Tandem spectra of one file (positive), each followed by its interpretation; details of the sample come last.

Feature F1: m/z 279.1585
peak 95.0853 / 14 C7H11+, peak 109.1011 / 12 C8H13+, peak 123.1168 / 9 C9H15+, peak 137.1324 / 10 C10H17+, peak 149.0233 / 100 C8H5O3+
peak 173.1324 / 4 C13H17+, peak 209.1536 / 4, peak 223.1692 / 4, peak 261.2206 / 7, peak 262.1804 / 8
Call: C16H23O4+; most likely C16H22O4 as [M+H]+. No structure assigned. Class: Benzene and substituted derivatives. (p = 0.93). RT 571 s.
Chance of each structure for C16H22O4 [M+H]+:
Dibutyl phthalate, CCCCOC(=O)c1ccccc1C(=O)OCCCC 30%
Diisobutyl phthalate, CC(C)COC(=O)c1ccccc1C(=O)OCC(C)C 7%
MEHP, CCCCC(CC)COC(=O)c1ccccc1C(=O)O 5%
not listed 58%

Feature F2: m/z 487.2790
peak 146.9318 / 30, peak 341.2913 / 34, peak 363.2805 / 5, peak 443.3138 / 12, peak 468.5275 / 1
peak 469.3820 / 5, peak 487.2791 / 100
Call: Tentative composition C23H45NaO7P+. This scan alone may not settle the call. RT 542 s.

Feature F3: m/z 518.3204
peak 104.1069 / 3, peak 146.9819 / 97 C2H5NaO4P+, peak 313.2739 / 71 C19H37O3+, peak 335.2560 / 3, peak 459.2485 / 100 C21H41NaO7P+ loss of C3H9N
peak 518.3217 / 22 C24H50NNaO7P+ (precursor)
Call: Tentatively the lipid LPC 16:0 (C24H50NO7P, [M+Na]+). (p = 0.64). RT 432 s.

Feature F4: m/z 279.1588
peak 95.0854 / 27 C7H11+, peak 109.1011 / 17 C8H13+, peak 123.1168 / 14 C9H15+, peak 135.1169 / 7 C10H15+, peak 137.1326 / 14 C10H17+
peak 149.0234 / 100 C8H5O3+, peak 151.1485 / 7 C11H19+, peak 173.1324 / 9 C13H17+, peak 209.1541 / 9 C13H21O2+ loss of C3H2O2, peak 261.2210 / 13
Call: C16H23O4+; most likely C16H22O4 as [M+H]+. No structure assigned. Class: Benzene and substituted derivatives. (p = 0.98). RT 532 s.
Chance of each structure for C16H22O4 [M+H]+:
Dibutyl phthalate, CCCCOC(=O)c1ccccc1C(=O)OCCCC 30%
Diisobutyl phthalate, CC(C)COC(=O)c1ccccc1C(=O)OCC(C)C 10%
MEHP, CCCCC(CC)COC(=O)c1ccccc1C(=O)O 4%
not listed 56%

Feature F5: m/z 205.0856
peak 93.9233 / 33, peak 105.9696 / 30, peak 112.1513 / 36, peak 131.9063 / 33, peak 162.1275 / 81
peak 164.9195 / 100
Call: Tentative composition C12H13O3+. This scan alone may not settle the call. RT 556 s.

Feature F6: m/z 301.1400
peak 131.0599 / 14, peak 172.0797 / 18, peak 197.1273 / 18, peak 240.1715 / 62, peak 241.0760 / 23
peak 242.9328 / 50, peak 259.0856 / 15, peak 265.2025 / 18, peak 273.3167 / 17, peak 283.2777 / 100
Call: Tentative composition C16H22NaO4+. This scan alone may not settle the call. Some main peaks are unassigned, so the spectrum may be mixed. RT 558 s.

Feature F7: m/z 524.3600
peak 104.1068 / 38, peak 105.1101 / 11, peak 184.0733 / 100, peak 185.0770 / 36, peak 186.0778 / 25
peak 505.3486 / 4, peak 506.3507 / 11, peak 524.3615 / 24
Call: Tentative composition C26H53NO7P+. The selected precursor is its M+2 isotope peak. (p = 0.83). RT 463 s.

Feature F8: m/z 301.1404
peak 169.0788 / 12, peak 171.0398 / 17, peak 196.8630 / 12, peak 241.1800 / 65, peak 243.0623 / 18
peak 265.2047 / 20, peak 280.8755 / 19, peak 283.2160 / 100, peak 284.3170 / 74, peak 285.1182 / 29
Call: Composition C16H22NaO4+; not identified further. Another ion of the same compound would help confirm this. Some main peaks are unassigned, so the spectrum may be mixed. RT 520 s.

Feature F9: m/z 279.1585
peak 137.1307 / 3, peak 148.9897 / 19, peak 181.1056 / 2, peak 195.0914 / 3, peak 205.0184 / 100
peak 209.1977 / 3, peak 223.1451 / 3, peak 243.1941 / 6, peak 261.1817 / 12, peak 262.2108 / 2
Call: Composition C16H23O4+; not identified further. This scan alone may not settle the call. Some main peaks are unassigned, so the spectrum may be mixed. RT 509 s.

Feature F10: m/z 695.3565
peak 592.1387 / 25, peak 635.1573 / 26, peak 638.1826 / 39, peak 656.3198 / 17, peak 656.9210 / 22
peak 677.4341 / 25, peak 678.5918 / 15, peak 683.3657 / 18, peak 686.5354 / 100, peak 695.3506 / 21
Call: Tentative composition C35H57N2O8P2+. Another ion of the same compound would help confirm this. Some main peaks are unassigned, so the spectrum may be mixed. RT 470 s.

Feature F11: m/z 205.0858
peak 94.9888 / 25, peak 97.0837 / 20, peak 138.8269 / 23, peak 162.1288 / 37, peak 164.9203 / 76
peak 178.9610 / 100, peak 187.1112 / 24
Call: Reads as inorganic or metal-containing ion. This scan alone may not settle the call. (p = 0.78). RT 535 s.

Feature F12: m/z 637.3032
peak 147.1172 / 4 C11H15+, peak 337.0245 / 19 C11H15O8P2+, peak 393.0871 / 36 C15H23O8P2+, peak 394.0903 / 6, peak 469.1186 / 9 C21H27O8P2+
peak 525.1812 / 56 C25H35O8P2+, peak 526.1844 / 18, peak 581.2434 / 100 C29H43O8P2+ loss of C4H8, peak 582.2474 / 39, peak 637.3065 / 9 C33H51O8P2+ (precursor)
Call: Tentative composition C33H51O8P2+. (p = 0.58). RT 468 s.
Chance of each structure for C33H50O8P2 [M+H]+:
CC(C)(C)c1ccc(OP2(=O)OCC3(CO2)COP(=O)(Oc2ccc(C(C)(C)C)cc2C(C)(C)C)OC3)c(C(C)(C)C)c1 47%
not listed 53%

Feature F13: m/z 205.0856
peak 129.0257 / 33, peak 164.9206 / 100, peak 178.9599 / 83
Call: Reads as inorganic or metal-containing ion. This scan alone may not settle the call. (p = 0.78). RT 487 s.

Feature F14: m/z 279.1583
peak 95.0852 / 25 C7H11+, peak 109.1009 / 15 C8H13+, peak 123.1165 / 12 C9H15+, peak 135.1168 / 6 C10H15+, peak 137.1324 / 15 C10H17+
peak 149.0232 / 100 C8H5O3+, peak 173.1324 / 7 C13H17+, peak 209.1532 / 6 C13H21O2+ loss of C3H2O2, peak 261.2208 / 11, peak 262.1797 / 6
Call: C16H23O4+; most likely C16H22O4 as [M+H]+. No structure assigned. Class: Benzene and substituted derivatives. (p = 0.98). RT 550 s.
Chance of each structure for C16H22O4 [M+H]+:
Dibutyl phthalate, CCCCOC(=O)c1ccccc1C(=O)OCCCC 30%
Diisobutyl phthalate, CC(C)COC(=O)c1ccccc1C(=O)OCC(C)C 10%
MEHP, CCCCC(CC)COC(=O)c1ccccc1C(=O)O 4%
not listed 56%

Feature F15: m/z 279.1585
peak 95.0853 / 27 C7H11+, peak 109.1009 / 17 C8H13+, peak 123.1167 / 15 C9H15+, peak 137.1325 / 17 C10H17+, peak 149.0233 / 100 C8H5O3+
peak 151.1482 / 7 C11H19+, peak 173.1323 / 7 C13H17+, peak 209.1535 / 6 C13H21O2+ loss of C3H2O2, peak 261.2211 / 12, peak 262.1799 / 8
Call: C16H23O4+; most likely C16H22O4 as [M+H]+. No structure assigned. Class: Benzene and substituted derivatives. (p = 0.98). RT 508 s.
Chance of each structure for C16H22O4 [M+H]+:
Dibutyl phthalate, CCCCOC(=O)c1ccccc1C(=O)OCCCC 30%
Diisobutyl phthalate, CC(C)COC(=O)c1ccccc1C(=O)OCC(C)C 10%
MEHP, CCCCC(CC)COC(=O)c1ccccc1C(=O)O 4%
not listed 56%

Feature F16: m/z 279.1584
peak 95.0853 / 21 C7H11+, peak 109.1010 / 12 C8H13+, peak 123.1167 / 11 C9H15+, peak 135.1168 / 5 C10H15+, peak 137.1325 / 11 C10H17+
peak 149.0233 / 100 C8H5O3+, peak 195.1388 / 6 C12H19O2+ loss of C4H4O2, peak 209.1534 / 7 C13H21O2+ loss of C3H2O2, peak 261.2216 / 7, peak 262.1792 / 7
Call: C16H23O4+; most likely C16H22O4 as [M+H]+. No structure assigned. Class: Benzene and substituted derivatives. (p = 0.90). RT 495 s.
Chance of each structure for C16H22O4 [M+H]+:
Dibutyl phthalate, CCCCOC(=O)c1ccccc1C(=O)OCCCC 30%
Diisobutyl phthalate, CC(C)COC(=O)c1ccccc1C(=O)OCC(C)C 7%
MEHP, CCCCC(CC)COC(=O)c1ccccc1C(=O)O 5%
not listed 58%

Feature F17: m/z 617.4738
peak 337.2141 / 100, peak 338.3061 / 7, peak 339.3144 / 61, peak 535.4064 / 7, peak 559.4730 / 5 C36H63O4+ loss of H3NaO2
peak 599.4623 / 12 C36H64NaO5+ loss of H2O, peak 600.4673 / 4
Call: Tentative composition C36H66NaO6+. This scan alone may not settle the call. (p = 0.82). RT 518 s.

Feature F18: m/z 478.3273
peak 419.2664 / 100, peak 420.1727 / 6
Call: Composition C24H49NO6P+; not identified further. This scan alone may not settle the call. RT 451 s.

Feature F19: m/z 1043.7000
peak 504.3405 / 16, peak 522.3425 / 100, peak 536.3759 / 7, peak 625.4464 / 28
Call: Composition C52H105N2O14P2+; not identified further. This scan alone may not settle the call. Some main peaks are unassigned, so the spectrum may be mixed. RT 466 s.

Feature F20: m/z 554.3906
peak 104.1068 / 100 C5H14NO+, peak 163.0157 / 44 C5H8O4P+, peak 184.0733 / 69 C5H15NO4P+, peak 255.2326 / 56 C16H31O2+, peak 341.1841 / 15 C13H30N2O6P+
peak 362.8147 / 17, peak 440.4618 / 17, peak 441.8098 / 17, peak 495.2693 / 48, peak 495.3280 / 70
Call: Tentative composition C26H57N3O7P+. This scan alone may not settle the call. (p = 0.71). RT 458 s.

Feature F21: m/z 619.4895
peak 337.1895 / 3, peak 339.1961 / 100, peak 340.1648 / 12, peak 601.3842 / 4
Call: Tentative composition C36H68NaO6+. This scan alone may not settle the call. RT 576 s.

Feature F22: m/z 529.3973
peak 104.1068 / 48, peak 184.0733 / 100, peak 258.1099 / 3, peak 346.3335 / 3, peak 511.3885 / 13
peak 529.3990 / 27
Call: Precursor loses H2O to 511.3885. Candidate ion formulas, none certain: C32H53N2O4+ (score 0.64, explains 90%); C25H58N2O7P+ (score 0.33, explains 100%). Top candidate: [M+H]+ of C32H52N2O4. Under C32H53N2O4+: fragment formulas: 511.3885 C32H51N2O3+, 104.1068 C5H14NO+. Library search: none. RT 471 s.

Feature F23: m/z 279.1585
peak 95.0853 / 37 C7H11+, peak 109.1010 / 22 C8H13+, peak 123.1168 / 23 C9H15+, peak 135.1170 / 9 C10H15+, peak 137.1326 / 22 C10H17+
peak 149.0234 / 100 C8H5O3+, peak 151.1484 / 9 C11H19+, peak 173.1326 / 11 C13H17+, peak 209.1540 / 9 C13H21O2+ loss of C3H2O2, peak 261.2213 / 21
Call: C16H23O4+; most likely C16H22O4 as [M+H]+. No structure assigned. Class: Benzene and substituted derivatives. This scan alone may not settle the call. (p = 0.90). RT 521 s.
Chance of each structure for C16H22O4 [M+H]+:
Dibutyl phthalate, CCCCOC(=O)c1ccccc1C(=O)OCCCC 18%
Diisobutyl phthalate, CC(C)COC(=O)c1ccccc1C(=O)OCC(C)C 10%
MEHP, CCCCC(CC)COC(=O)c1ccccc1C(=O)O 5%
Octyl hydrogen phthalate, CCCCCCCCOC(=O)c1ccccc1C(=O)O 4%
not listed 63%

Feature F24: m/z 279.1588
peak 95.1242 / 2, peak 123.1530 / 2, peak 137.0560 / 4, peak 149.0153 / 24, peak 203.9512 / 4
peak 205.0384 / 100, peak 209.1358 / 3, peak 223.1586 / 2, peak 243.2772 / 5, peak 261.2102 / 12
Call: Composition C16H23O4+; not identified further. This scan alone may not settle the call. Some main peaks are unassigned, so the spectrum may be mixed. RT 534 s.

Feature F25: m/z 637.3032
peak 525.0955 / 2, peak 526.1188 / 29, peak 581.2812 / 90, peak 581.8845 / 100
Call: Tentative composition C33H51O8P2+. Another ion of the same compound would help confirm this. Some main peaks are unassigned, so the spectrum may be mixed. RT 468 s.

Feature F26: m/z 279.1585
peak 95.0853 / 19 C7H11+, peak 109.1010 / 14 C8H13+, peak 123.1167 / 14 C9H15+, peak 135.1167 / 6 C10H15+, peak 137.1324 / 12 C10H17+
peak 149.0233 / 100 C8H5O3+, peak 173.1327 / 8 C13H17+, peak 209.1538 / 6 C13H21O2+ loss of C3H2O2, peak 261.2213 / 11, peak 262.1802 / 7
Call: C16H23O4+; most likely C16H22O4 as [M+H]+. No structure assigned. This scan alone may not settle the call. (p = 0.93). RT 560 s.
Chance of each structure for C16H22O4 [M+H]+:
Dibutyl phthalate, CCCCOC(=O)c1ccccc1C(=O)OCCCC 15%
Octyl hydrogen phthalate, CCCCCCCCOC(=O)c1ccccc1C(=O)O 3%
Diisobutyl phthalate, CC(C)COC(=O)c1ccccc1C(=O)OCC(C)C 3%
Dibutyl terephthalate, CCCCOC(=O)c1ccc(C(=O)OCCCC)cc1 3%
not listed 76%

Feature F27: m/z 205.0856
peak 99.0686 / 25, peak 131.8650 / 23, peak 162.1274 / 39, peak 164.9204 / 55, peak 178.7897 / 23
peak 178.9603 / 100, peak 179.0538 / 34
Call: Reads as inorganic or metal-containing ion. This scan alone may not settle the call. (p = 0.78). RT 511 s.

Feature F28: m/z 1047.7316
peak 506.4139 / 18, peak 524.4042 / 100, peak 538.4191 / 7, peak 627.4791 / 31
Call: Composition C52H109N2O14P2+; not identified further. This scan alone may not settle the call. Some main peaks are unassigned, so the spectrum may be mixed. RT 546 s.

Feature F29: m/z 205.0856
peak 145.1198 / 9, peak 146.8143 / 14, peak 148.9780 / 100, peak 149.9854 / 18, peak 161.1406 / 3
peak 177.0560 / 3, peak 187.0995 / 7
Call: Tentative composition C12H13O3+. This scan alone may not settle the call. Some main peaks are unassigned, so the spectrum may be mixed. RT 566 s.

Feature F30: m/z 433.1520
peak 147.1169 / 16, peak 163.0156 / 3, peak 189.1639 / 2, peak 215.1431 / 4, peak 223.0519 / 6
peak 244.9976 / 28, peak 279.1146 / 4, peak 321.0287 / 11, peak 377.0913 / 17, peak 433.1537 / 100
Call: Precursor loses C4H8 to 377.0913. Small ions: 147.1169 C11H15+. Candidate ion formulas, none certain: C24H27NaO4P+ (score 0.09, explains 97%). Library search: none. RT 454 s.

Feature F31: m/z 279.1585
peak 95.0853 / 12 C7H11+, peak 109.1011 / 8 C8H13+, peak 123.1164 / 7 C9H15+, peak 137.1323 / 6 C10H17+, peak 149.0233 / 100 C8H5O3+
peak 151.1474 / 3, peak 173.1332 / 3, peak 243.2102 / 3, peak 261.2196 / 4, peak 262.1797 / 7
Call: C16H23O4+; most likely C16H22O4 as [M+H]+. No structure assigned. Class: Benzene and substituted derivatives. (p = 0.95). RT 483 s.
Chance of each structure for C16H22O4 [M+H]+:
Dibutyl phthalate, CCCCOC(=O)c1ccccc1C(=O)OCCCC 30%
Diisobutyl phthalate, CC(C)COC(=O)c1ccccc1C(=O)OCC(C)C 7%
MEHP, CCCCC(CC)COC(=O)c1ccccc1C(=O)O 5%
not listed 58%

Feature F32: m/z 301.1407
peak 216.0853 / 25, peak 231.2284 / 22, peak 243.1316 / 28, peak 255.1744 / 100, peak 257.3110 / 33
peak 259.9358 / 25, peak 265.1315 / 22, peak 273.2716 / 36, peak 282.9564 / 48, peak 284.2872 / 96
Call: Tentative composition C16H22NaO4+. This scan alone may not settle the call. Some main peaks are unassigned, so the spectrum may be mixed. RT 538 s.

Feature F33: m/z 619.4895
peak 337.2350 / 4 C18H34NaO4+, peak 338.2390 / 2, peak 339.2502 / 65 C18H36NaO4+, peak 619.4903 / 100 C36H68NaO6+ (precursor)
Call: Tentative composition C36H68NaO6+. This scan alone may not settle the call. (p = 0.71). RT 575 s.

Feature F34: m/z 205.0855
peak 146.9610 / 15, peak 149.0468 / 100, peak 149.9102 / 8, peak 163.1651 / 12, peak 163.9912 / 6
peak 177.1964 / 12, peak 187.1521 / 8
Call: Reads as siloxane background ion. (p = 0.95). RT 501 s.

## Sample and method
Organism: Homo sapiens
Acquired on: LTQ Velos ETD
This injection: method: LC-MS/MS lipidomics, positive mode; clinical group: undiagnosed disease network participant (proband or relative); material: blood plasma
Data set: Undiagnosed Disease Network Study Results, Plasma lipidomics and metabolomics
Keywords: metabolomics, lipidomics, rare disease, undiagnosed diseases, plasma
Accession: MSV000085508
